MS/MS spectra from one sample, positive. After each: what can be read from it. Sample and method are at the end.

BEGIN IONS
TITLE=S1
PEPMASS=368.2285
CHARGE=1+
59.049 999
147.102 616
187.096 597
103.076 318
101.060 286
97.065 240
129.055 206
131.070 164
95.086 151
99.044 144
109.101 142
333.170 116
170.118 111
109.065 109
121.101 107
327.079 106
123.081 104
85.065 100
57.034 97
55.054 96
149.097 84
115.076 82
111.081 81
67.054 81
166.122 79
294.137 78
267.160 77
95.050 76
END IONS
Candidate ion formulas, none certain: C16H34NO8+ 0.81. If C16H34NO8+: assigned ions: 267.160 C15H23O4+, 187.096 C9H15O4+, 170.118 C9H16NO2+, 166.122 C10H16NO+, 149.097 C10H13O+, 147.102 C7H15O3+, 131.070 C6H11O3+, 129.055 C6H9O3+, 115.076 C6H11O2+, 111.081 C7H11O+, 109.101 C8H13+, 109.065 C7H9O+, 103.076 C5H11O2+, 101.060 C5H9O2+, 99.044 C5H7O2+, 97.065 C6H9O+, 95.086 C7H11+, 95.050 C6H7O+, 85.065 C5H9O+, 67.054 C5H7+, 59.049 C3H7O+, 57.034 C3H5O+, 55.054 C4H7+. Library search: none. Retention time: 363 s.

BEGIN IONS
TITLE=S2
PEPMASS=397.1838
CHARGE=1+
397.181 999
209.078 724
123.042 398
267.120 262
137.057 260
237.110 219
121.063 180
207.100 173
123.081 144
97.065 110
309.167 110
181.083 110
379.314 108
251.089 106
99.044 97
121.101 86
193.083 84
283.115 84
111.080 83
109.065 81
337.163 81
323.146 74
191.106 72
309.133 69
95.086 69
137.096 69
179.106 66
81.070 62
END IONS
Neutral losses: C2H4O2 to 337.163. By mass alone: 111.080 C7H11O+, 109.065 C7H9O+, 99.044 C5H7O2+, 97.065 C6H9O+, 95.086 C7H11+, 81.070 C6H9+. Candidate ion formulas, none certain: C18H30NaO8+ 0.17. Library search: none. Retention time: 363 s.

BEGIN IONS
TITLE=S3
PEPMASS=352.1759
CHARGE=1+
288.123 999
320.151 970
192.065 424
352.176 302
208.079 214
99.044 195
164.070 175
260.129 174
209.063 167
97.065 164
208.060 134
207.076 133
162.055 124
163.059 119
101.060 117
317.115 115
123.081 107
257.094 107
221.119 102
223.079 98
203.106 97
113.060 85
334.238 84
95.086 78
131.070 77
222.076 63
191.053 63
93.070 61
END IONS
C18H26NO6+; most likely C18H25NO6 as [M+H]+. No structure assigned. Estimated probability 0.81. Retention time: 367 s.
Annotated peaks: 93.070 C7H9+ | 95.086 C7H11+ | 97.065 C6H9O+ | 99.044 C5H7O2+ | 101.060 C5H9O2+ | 113.060 C6H9O2+ | 131.070 C6H11O3+ | 162.055 C9H8NO2+ | 164.070 C9H10NO2+ | 192.065 C10H10NO3+ | 203.106 C13H15O2+ | 208.060 C10H10NO4+ | 222.076 C11H12NO4+ | 260.129 C15H18NO3+ | 288.123 C16H18NO4+ | 320.151 C17H22NO5+ | 352.176 C18H26NO6+ (precursor)

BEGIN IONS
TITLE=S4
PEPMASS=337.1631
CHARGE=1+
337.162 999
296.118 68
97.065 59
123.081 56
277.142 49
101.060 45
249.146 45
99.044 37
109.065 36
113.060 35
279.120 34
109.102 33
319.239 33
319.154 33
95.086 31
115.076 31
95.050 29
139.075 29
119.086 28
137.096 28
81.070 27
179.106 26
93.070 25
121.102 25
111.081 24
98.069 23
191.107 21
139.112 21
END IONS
Best ion formula, uncertain: C16H26NaO6+. The call may need more than this one scan. Estimated probability 0.51. Retention time: 367 s.
Annotated peaks: 81.070 C6H9+ | 93.070 C7H9+ | 95.050 C6H7O+ | 95.086 C7H11+ | 97.065 C6H9O+ | 99.044 C5H7O2+ | 101.060 C5H9O2+ | 109.065 C7H9O+ | 109.102 C8H13+ | 111.081 C7H11O+ | 113.060 C6H9O2+ | 115.076 C6H11O2+ | 119.086 C9H11+ | 139.075 C8H11O2+ | 139.112 C9H15O+ | 179.106 C11H15O2+ | 191.107 C12H15O2+ | 249.146 C13H22NaO3+ | 277.142 C14H22NaO4+ | 279.120 C13H20NaO5+ | 337.162 C16H26NaO6+ (precursor)

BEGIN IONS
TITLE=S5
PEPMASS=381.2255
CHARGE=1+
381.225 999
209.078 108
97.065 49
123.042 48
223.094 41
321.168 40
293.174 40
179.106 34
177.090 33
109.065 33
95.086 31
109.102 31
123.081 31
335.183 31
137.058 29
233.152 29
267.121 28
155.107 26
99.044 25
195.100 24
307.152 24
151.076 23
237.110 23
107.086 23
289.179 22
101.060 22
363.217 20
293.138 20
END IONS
Neutral losses: C2H6O to 335.183. By mass alone: 155.107 C9H15O2+, 151.076 C9H11O2+, 109.102 C8H13+, 109.065 C7H9O+, 107.086 C8H11+, 101.060 C5H9O2+, 99.044 C5H7O2+, 97.065 C6H9O+, 95.086 C7H11+. Candidate ion formulas, none certain: C19H34NaO6+ 0.10. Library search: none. Retention time: 374 s.

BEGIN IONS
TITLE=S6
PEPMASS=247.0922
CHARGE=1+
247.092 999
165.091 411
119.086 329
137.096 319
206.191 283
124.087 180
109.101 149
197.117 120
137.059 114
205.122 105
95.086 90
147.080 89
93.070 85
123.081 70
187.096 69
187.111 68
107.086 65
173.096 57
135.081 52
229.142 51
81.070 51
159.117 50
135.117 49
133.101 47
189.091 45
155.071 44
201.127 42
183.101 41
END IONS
By mass alone: 135.081 C9H11O+, 124.087 C6H10N3+, 119.086 C9H11+, 109.101 C8H13+, 107.086 C8H11+, 95.086 C7H11+, 93.070 C7H9+, 81.070 C6H9+. Formula: undetermined. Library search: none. Retention time: 377 s.

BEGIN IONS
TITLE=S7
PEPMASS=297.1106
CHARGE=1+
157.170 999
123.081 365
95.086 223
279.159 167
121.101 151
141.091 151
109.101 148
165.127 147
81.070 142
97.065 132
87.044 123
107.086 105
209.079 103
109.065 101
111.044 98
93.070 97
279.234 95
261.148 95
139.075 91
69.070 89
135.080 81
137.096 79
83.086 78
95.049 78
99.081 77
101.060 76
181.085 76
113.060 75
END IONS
C13H22KO5+; most likely C13H22O5 as [M+K]+. No structure assigned. Another ion of the same compound would help confirm this. Estimated probability 0.80. Retention time: 381 s.
Annotated peaks: 69.070 C5H9+ | 81.070 C6H9+ | 83.086 C6H11+ | 87.044 C4H7O2+ | 93.070 C7H9+ | 95.049 C6H7O+ | 95.086 C7H11+ | 97.065 C6H9O+ | 99.081 C6H11O+ | 101.060 C5H9O2+ | 107.086 C8H11+ | 109.065 C7H9O+ | 109.101 C8H13+ | 111.044 C6H7O2+ | 113.060 C6H9O2+ | 135.080 C9H11O+ | 139.075 C8H11O2+ | 141.091 C8H13O2+ | 165.127 C11H17O+ | 181.085 C10H13O3+

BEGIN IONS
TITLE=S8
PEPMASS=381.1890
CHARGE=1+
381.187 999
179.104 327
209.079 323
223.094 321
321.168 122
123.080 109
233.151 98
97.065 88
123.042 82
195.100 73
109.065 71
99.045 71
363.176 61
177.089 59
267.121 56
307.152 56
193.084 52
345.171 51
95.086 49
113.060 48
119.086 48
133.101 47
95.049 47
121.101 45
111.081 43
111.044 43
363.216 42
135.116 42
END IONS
Neutral losses: C2H4O2 to 321.168. By mass alone: 135.116 C10H15+, 133.101 C10H13+, 119.086 C9H11+, 113.060 C6H9O2+, 111.081 C7H11O+, 111.044 C6H7O2+, 109.065 C7H9O+, 99.045 C5H7O2+, 97.065 C6H9O+, 95.086 C7H11+, 95.049 C6H7O+. Formula: undetermined. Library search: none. Retention time: 381 s.

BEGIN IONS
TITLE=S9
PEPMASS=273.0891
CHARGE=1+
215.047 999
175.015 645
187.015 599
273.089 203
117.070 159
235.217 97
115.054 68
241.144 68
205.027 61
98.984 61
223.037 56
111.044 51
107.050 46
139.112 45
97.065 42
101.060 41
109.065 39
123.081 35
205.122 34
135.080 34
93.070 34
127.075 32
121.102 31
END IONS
Best ion formula, uncertain: C12H18O5P+. Estimated probability 0.78. Retention time: 389 s.
Annotated peaks: 97.065 C6H9O+ | 98.984 H4O4P+ | 101.060 C5H9O2+ | 107.050 C7H7O+ | 111.044 C6H7O2+ | 115.054 C9H7+ | 117.070 C9H9+ | 139.112 C9H15O+ | 175.015 C6H8O4P+ | 187.015 C7H8O4P+ | 205.027 C7H10O5P+ | 215.047 C9H12O4P+ | 273.089 C12H18O5P+ (precursor)

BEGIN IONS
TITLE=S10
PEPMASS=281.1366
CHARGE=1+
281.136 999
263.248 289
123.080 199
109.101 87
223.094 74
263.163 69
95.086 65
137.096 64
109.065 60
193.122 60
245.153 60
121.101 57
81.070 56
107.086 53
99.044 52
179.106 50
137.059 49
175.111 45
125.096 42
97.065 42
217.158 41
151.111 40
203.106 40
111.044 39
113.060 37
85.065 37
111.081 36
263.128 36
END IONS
Ion formula C13H22NaO5+; adduct and structure open. Another ion of the same compound would help confirm this. Estimated probability 0.97. Retention time: 389 s.
Annotated peaks: 81.070 C6H9+ | 85.065 C5H9O+ | 95.086 C7H11+ | 97.065 C6H9O+ | 99.044 C5H7O2+ | 107.086 C8H11+ | 109.065 C7H9O+ | 109.101 C8H13+ | 111.044 C6H7O2+ | 111.081 C7H11O+ | 113.060 C6H9O2+ | 137.059 C8H9O2+ | 151.111 C10H15O+ | 175.111 C12H15O+ | 193.122 C12H17O2+ | 203.106 C13H15O2+ | 223.094 C10H16NaO4+ | 281.136 C13H22NaO5+ (precursor)

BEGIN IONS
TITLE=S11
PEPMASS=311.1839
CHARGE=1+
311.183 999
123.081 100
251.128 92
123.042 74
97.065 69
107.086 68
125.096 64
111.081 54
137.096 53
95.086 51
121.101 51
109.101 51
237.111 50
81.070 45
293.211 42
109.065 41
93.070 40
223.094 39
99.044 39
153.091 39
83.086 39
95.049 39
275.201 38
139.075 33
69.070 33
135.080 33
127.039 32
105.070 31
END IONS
Best ion formula, uncertain: C15H28NaO5+. Estimated probability 0.50. Retention time: 390 s.
Annotated peaks: 69.070 C5H9+ | 81.070 C6H9+ | 83.086 C6H11+ | 93.070 C7H9+ | 95.049 C6H7O+ | 95.086 C7H11+ | 97.065 C6H9O+ | 99.044 C5H7O2+ | 105.070 C8H9+ | 107.086 C8H11+ | 109.065 C7H9O+ | 109.101 C8H13+ | 111.081 C7H11O+ | 123.042 C5H8NaO2+ | 127.039 C6H7O3+ | 135.080 C9H11O+ | 139.075 C8H11O2+ | 153.091 C9H13O2+ | 223.094 C10H16NaO4+ | 311.183 C15H28NaO5+ (precursor)

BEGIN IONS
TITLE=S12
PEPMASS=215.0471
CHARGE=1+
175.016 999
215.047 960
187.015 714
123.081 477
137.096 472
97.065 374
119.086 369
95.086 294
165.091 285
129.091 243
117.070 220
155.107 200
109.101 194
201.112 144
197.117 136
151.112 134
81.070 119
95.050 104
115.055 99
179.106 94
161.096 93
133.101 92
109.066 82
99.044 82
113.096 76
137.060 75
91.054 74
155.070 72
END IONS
Best ion formula, uncertain: C9H12O4P+. The call may need more than this one scan. Estimated probability 0.82. Retention time: 393 s.
Annotated peaks: 81.070 C6H9+ | 91.054 C7H7+ | 95.050 C6H7O+ | 95.086 C7H11+ | 97.065 C6H9O+ | 109.066 C7H9O+ | 115.055 C9H7+ | 117.070 C9H9+ | 119.086 C9H11+ | 175.016 C6H8O4P+ | 187.015 C7H8O4P+ | 215.047 C9H12O4P+ (precursor)

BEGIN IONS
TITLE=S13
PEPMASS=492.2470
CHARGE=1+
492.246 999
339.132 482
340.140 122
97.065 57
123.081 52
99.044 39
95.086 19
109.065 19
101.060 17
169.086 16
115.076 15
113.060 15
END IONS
By mass alone: 99.044 C5H7O2+, 97.065 C6H9O+. Formula: undetermined. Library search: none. Retention time: 395 s.

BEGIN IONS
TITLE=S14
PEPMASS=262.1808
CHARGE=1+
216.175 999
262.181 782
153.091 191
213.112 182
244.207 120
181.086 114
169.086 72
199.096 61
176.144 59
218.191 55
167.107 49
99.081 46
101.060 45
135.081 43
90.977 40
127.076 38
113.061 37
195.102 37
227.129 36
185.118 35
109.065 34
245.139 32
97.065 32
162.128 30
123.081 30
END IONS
C16H24NO2+; most likely C16H23NO2 as [M+H]+. No structure assigned. Estimated probability 0.80. Retention time: 396 s.
Annotated peaks: 99.081 C6H11O+ | 101.060 C5H9O2+ | 135.081 C9H11O+ | 153.091 C9H13O2+ | 167.107 C10H15O2+ | 176.144 C12H18N+ | 216.175 C15H22N+ | 218.191 C15H24N+ | 262.181 C16H24NO2+ (precursor)

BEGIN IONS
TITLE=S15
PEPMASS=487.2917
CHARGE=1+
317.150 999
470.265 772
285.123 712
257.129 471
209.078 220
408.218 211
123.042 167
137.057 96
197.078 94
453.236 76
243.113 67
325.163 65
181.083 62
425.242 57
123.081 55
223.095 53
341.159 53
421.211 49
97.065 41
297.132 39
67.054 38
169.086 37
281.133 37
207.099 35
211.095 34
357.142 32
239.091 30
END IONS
Best ion formula, uncertain: C26H39N4O5+. Estimated probability 0.86. Retention time: 396 s.
Annotated peaks: 97.065 C6H9O+ | 243.113 C14H15N2O2+ | 257.129 C15H17N2O2+ | 285.123 C16H17N2O3+ | 317.150 C17H21N2O4+ | 408.218 C25H30NO4+ | 470.265 C26H36N3O5+

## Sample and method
Listed for the study as a whole: environmental samples, Synechococcus
MS platform: Q Exactive
Study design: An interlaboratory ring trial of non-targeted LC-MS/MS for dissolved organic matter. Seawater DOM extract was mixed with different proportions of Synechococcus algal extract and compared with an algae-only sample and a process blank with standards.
Sample metadata: method: positive mode, Q Exactive, MS2 DDA; material: Synechococcus algae extract only
Title: DOM LCMS Interlab Ring Trial - Lab 2
Repository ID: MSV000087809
